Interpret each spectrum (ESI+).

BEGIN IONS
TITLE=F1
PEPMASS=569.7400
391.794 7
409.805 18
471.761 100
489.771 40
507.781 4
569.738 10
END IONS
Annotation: Reads as inorganic or metal-containing ion. Estimated probability 0.80. Elutes at 101 s.

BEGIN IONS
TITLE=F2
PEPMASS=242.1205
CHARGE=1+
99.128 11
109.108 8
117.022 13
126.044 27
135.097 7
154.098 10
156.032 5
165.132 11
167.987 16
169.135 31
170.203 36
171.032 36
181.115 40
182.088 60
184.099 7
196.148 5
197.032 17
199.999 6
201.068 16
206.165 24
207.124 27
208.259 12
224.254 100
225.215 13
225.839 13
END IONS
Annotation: Ion formula probably C12H20NO2S+. A better scan would help confirm this. Much of the strong signal is not assigned to this ion. Elutes at 105 s.

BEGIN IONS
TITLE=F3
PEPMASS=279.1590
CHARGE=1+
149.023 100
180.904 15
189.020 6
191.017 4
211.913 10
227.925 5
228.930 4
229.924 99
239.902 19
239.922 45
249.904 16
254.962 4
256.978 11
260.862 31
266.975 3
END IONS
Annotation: Likely Dibutyl phthalate, CCCCOC(=O)c1ccccc1C(=O)OCCCC or a close isomer (C16H22O4, [M+H]+). Elutes at 108 s.

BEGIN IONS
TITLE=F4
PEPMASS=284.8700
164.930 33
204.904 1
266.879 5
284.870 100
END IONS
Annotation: Reads as inorganic or metal-containing ion. Estimated probability 0.80. Elutes at 111 s.

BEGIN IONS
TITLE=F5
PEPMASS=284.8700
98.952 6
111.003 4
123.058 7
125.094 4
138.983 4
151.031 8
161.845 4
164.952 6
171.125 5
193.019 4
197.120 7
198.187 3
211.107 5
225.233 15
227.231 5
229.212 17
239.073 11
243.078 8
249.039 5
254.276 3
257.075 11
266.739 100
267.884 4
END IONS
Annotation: Reads as inorganic or metal-containing ion. A better scan would help confirm this. Estimated probability 0.78. Elutes at 112 s.

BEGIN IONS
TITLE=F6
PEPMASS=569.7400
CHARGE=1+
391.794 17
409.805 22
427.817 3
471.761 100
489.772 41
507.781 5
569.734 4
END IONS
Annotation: Reads as inorganic or metal-containing ion. Estimated probability 0.80. Elutes at 112 s.

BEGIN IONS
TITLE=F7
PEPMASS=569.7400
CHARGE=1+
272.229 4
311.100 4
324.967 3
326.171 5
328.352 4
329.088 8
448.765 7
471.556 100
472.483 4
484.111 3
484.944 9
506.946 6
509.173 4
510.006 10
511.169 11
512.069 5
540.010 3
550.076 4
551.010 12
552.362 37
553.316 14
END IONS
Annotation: Reads as inorganic or metal-containing ion. A better scan would help confirm this. Estimated probability 0.78. Elutes at 113 s.

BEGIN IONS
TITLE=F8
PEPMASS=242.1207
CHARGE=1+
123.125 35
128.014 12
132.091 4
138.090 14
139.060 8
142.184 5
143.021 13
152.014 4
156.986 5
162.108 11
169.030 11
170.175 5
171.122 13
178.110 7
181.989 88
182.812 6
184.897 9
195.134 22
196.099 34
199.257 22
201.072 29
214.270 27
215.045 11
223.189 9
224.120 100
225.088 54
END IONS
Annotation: Ion formula probably C12H20NO2S+. A better scan would help confirm this. Much of the strong signal is not assigned to this ion. Elutes at 117 s.

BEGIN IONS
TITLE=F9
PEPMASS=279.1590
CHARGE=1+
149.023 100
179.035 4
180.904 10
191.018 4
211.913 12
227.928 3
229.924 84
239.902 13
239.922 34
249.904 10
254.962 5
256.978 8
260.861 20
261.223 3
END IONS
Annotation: Likely Dibutyl phthalate, CCCCOC(=O)c1ccccc1C(=O)OCCCC or a close isomer (C16H22O4, [M+H]+). Elutes at 120 s.

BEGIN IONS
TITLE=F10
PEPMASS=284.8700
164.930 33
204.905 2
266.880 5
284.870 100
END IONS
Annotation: Reads as inorganic or metal-containing ion. Estimated probability 0.80. Elutes at 121 s.

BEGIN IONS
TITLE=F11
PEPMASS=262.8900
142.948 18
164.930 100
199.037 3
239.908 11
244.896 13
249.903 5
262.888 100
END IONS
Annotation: Reads as inorganic or metal-containing ion. Estimated probability 0.80. Elutes at 124 s.

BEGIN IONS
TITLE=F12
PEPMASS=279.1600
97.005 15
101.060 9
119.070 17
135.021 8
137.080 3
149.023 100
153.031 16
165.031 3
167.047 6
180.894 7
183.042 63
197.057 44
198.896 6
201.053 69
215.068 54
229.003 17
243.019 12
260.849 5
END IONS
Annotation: Small ions: 119.070 C5H11O3+, 101.060 C5H9O2+. Elutes at 131 s.

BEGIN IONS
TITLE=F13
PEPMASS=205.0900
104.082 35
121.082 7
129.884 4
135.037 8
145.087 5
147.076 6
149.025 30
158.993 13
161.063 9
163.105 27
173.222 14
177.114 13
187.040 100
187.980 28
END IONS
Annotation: Small ions: 145.087 C7H13O3+, 104.082 C3H10N3O+. Elutes at 135 s.

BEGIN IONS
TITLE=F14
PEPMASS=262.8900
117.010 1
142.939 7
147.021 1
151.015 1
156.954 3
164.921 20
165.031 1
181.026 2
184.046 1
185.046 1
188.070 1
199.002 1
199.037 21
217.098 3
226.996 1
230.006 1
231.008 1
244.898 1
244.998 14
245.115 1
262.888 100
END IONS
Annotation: Reads as inorganic or metal-containing ion. A better scan would help confirm this. Estimated probability 0.78. Elutes at 135 s.

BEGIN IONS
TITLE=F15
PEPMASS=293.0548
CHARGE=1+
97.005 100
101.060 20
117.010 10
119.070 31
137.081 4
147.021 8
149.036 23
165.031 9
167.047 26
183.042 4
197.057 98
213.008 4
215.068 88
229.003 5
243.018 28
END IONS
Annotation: Reads as inorganic or metal-containing ion. A better scan would help confirm this. Estimated probability 0.78. Elutes at 138 s.

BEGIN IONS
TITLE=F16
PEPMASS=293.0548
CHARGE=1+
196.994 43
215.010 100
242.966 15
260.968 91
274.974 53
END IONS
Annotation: Reads as inorganic or metal-containing ion. A better scan would help confirm this. Estimated probability 0.78. Elutes at 139 s.

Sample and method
Source: Homo sapiens
Instrument: LTQ Velos ETD
Material: blood plasma
Method: LC-MS/MS lipidomics, positive mode
Clinical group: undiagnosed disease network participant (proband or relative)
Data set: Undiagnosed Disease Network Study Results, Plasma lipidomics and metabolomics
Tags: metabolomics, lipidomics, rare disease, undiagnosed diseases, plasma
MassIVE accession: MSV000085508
